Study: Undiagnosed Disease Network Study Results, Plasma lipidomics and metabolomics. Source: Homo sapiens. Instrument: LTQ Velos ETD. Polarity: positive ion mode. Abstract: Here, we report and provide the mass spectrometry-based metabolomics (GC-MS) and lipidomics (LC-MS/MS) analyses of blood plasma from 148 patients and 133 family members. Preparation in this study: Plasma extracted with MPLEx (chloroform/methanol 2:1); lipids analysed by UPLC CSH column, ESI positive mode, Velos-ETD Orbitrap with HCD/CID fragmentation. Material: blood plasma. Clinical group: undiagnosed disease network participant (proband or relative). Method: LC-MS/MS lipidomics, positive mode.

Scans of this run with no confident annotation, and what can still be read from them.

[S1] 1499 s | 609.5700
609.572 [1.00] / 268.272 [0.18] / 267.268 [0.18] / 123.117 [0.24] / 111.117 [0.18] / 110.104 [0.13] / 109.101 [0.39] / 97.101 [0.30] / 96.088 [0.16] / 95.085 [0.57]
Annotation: Fragments with one fitting formula: 123.117 C9H15+, 111.117 C8H15+, 109.101 C8H13+, 97.101 C7H13+, 95.085 C7H11+. Tentative formulas, best first: C41H73N2O+, score 0.34.

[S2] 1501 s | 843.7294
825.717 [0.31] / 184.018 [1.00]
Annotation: Tentative composition C49H100N2O6P+. This scan alone may not settle the call.

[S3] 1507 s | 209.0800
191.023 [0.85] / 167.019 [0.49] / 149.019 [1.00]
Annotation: Tentative composition C11H13O4+. Much of the strong signal is not assigned to this ion.

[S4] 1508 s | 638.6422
620.633 [1.00] <C41H82NO2+> / 602.623 [0.07] <C41H80NO+> / 354.373 [0.16] <C23H48NO+> / 302.305 [0.07] <C18H40NO2+> / 284.294 [0.32] <C18H38NO+> / 266.284 [0.15] <C18H36N+>
Annotation: Likely the lipid Cer 41:0;O2 (C41H83NO3, [M+H]+). (p = 0.82)

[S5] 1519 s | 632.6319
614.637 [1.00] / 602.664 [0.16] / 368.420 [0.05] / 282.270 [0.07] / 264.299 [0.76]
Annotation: The ion is C42H82NO2+. This scan alone may not settle the call. Much of the strong signal is not assigned to this ion.

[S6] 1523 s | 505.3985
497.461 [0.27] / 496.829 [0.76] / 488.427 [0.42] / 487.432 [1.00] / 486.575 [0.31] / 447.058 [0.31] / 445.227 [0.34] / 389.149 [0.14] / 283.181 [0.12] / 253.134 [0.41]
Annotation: Tentative composition C30H53N2O4+. This scan alone may not settle the call.

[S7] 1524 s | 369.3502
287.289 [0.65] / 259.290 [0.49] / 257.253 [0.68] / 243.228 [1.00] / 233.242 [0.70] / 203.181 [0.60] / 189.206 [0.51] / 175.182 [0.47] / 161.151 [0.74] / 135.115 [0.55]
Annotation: The ion is C27H45+. This scan alone may not settle the call. Much of the strong signal is not assigned to this ion.

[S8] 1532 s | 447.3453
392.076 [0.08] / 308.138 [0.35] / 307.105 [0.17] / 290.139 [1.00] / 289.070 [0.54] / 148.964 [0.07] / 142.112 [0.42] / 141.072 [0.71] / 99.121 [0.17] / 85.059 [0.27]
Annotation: Tentative composition C28H47O4+. This scan alone may not settle the call. Much of the strong signal is not assigned to this ion.

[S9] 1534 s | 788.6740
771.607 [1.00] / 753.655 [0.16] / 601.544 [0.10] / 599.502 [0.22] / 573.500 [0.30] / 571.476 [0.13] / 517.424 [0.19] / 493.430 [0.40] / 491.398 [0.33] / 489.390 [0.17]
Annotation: The ion is C49H90NO6+.

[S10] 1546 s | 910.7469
601.518 [0.07] <C39H69O4+> / 599.502 [1.00] <C39H67O4+> / 337.272 [0.05] <C21H37O3+> / 263.237 [0.11] <C18H31O+> / 184.073 [0.17] <C9H12O4+•> / 135.117 [0.05] <C10H15+> / 123.117 [0.06] <C9H15+> / 121.101 [0.06] <C9H13+> / 109.101 [0.09] <C8H13+> / 95.085 [0.12] <C7H11+>
Annotation: Tentative composition C57H100NO7+.

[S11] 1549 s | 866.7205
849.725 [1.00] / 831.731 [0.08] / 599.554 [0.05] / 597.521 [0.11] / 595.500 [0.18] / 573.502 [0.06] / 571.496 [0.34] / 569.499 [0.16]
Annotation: Tentative composition C55H96NO6+.

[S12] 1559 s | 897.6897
621.534 [0.19] / 620.518 [0.08] / 619.546 [1.00] <C43H71O2+> / 618.764 [0.08] / 617.578 [0.57] / 614.596 [0.06] / 597.590 [0.06] / 595.562 [0.03]
Annotation: Likely formula C57H94O6 ([M+Na]+, ion C57H94NaO6+). Class: Glycerolipids. This scan alone may not settle the call. (p = 0.89)

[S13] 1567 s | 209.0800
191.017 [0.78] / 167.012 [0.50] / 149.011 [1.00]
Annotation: Tentative composition C11H13O4+. This scan alone may not settle the call. Much of the strong signal is not assigned to this ion.

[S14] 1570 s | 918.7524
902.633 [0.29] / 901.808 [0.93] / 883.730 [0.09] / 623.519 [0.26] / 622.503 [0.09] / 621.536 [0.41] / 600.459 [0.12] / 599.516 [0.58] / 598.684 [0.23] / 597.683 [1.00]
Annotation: Tentative composition C59H100NO6+.

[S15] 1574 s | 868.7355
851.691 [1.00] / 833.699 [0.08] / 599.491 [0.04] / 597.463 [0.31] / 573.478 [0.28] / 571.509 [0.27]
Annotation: The ion is C55H98NO6+. This scan alone may not settle the call.
